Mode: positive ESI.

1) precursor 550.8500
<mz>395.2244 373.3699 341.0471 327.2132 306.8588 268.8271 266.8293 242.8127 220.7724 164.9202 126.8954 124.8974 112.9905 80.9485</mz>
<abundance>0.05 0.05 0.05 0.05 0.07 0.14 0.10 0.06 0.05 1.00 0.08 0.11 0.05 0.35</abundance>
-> Likely inorganic or metal-containing ion. Confidence 0.65. Observed at 36 s.

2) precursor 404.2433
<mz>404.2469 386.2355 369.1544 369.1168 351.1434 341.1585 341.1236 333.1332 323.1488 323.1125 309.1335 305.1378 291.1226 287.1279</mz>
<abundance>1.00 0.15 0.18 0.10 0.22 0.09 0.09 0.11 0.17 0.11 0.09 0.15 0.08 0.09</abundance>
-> Unassigned. Observed at 292 s.

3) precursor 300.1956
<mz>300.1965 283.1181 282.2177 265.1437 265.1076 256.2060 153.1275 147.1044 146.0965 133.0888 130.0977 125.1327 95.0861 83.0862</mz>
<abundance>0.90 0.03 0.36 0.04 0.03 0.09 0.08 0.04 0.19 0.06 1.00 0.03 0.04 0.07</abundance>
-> Composition C19H26NO2+; not identified further. A better scan would help confirm this. Observed at 341 s.

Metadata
Source given for the study: environmental samples
MS platform: Q Exactive
Preparation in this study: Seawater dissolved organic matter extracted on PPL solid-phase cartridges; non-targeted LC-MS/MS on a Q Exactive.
Study design: Non-targeted LC-MS/MS of solid-phase (PPL) extracts of dissolved organic matter from seawater communities of the California Current Ecosystem, sampled in summer 2019. Runs are field samples with pooled QC and blank injections.
This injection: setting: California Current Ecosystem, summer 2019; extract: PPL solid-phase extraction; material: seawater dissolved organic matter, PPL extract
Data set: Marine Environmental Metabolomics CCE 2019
